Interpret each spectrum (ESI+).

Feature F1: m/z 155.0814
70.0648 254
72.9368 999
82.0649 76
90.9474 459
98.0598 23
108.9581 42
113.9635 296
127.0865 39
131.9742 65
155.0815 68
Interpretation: The ion is C7H11N2O2+. Much of the strong signal is not assigned to this ion. Retention 336 s.

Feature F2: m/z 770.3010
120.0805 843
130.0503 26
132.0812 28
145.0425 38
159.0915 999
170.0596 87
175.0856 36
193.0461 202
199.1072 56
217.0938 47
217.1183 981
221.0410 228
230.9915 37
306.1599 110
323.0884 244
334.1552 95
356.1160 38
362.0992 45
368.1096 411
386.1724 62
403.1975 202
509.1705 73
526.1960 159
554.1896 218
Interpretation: Fragments with one fitting formula: 159.0915 C10H11N2+, 120.0805 C8H10N+. Retention 337 s.

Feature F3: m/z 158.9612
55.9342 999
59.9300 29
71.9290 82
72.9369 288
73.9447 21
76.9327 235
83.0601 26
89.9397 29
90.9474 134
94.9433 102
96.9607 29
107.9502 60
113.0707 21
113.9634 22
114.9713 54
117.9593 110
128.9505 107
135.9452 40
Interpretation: Likely inorganic or metal-containing ion. Retention 330 s.

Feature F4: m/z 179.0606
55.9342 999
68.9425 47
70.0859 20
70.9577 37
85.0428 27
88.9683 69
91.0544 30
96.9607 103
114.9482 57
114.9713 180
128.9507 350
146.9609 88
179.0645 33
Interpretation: Likely inorganic or metal-containing ion. Retention 327 s.

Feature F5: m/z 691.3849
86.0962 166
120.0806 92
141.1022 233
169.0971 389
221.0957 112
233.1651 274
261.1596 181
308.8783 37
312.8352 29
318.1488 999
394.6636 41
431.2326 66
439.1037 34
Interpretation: Fragments with one fitting formula: 169.0971 C8H13N2O2+, 141.1022 C7H13N2O+, 120.0806 C8H10N+, 86.0962 C5H12N+. Retention 342 s.

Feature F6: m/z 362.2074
72.0807 299 C4H10N+
82.9025 56
84.0446 76 C4H6NO+
91.0541 349 C7H7+
108.0735 57
117.0698 700 C9H9+
121.0969 58 C4H13N2O2+
141.0063 60
152.1072 999 C9H14NO+
171.9400 61
183.1132 241 C9H15N2O2+
235.2125 59
Interpretation: C19H28N3O4+; most likely C19H27N3O4 as [M+H]+. No structure assigned. Likely class: Carboxylic acids and derivatives. Retention 326 s.

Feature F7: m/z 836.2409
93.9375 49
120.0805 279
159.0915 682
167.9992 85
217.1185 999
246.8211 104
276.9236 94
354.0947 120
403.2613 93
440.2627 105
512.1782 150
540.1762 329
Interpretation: Fragments with one fitting formula: 159.0915 C10H11N2+, 120.0805 C8H10N+. Retention 342 s.

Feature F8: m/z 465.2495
69.0705 36
86.0964 94 C5H12N+
120.0806 467 C8H10N+
130.0650 422 C9H8N+
132.0804 96 C9H10N+
144.0807 46 C10H10N+
159.0916 999 C10H11N2+
160.0748 46 C10H10NO+
170.0602 677 C11H8NO+
175.0875 60
187.0869 152 C11H11N2O+
223.8075 38
230.0973 56
232.1130 105
234.1281 524 C17H16N+
244.1121 254 C18H14N+
261.1389 177 C18H17N2+
272.1770 59
279.1710 193
289.1344 651
306.1610 770 C21H22O2+•
313.0975 43
317.1290 138 C20H17N2O2+
334.1557 165
Interpretation: [M+H]+ of C26H32N4O4; a weak lead is CC(C)CC(NC(=O)C(Cc1ccccc1)NC(=O)C(N)Cc1c[nH]c2ccccc12)C(=O)O or something close to it. Likely class: Polypeptides. Retention 346 s.
Possible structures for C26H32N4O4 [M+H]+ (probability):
- CC(C)CC(NC(=O)C(Cc1ccccc1)NC(=O)C(N)Cc1c[nH]c2ccccc12)C(=O)O: 0.18
- CCC(C)C(NC(=O)C(Cc1ccccc1)NC(=O)C(N)Cc1c[nH]c2ccccc12)C(=O)O: 0.10
- other: 0.72

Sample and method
Organism or sample type: Amycolatopsis japonicum
Instrument: Orbitrap ID-X
Preparation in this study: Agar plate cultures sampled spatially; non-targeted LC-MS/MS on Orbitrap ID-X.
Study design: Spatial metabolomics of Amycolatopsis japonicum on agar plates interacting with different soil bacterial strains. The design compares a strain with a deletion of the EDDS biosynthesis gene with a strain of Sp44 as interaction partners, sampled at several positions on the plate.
Setting: agar plate
Project: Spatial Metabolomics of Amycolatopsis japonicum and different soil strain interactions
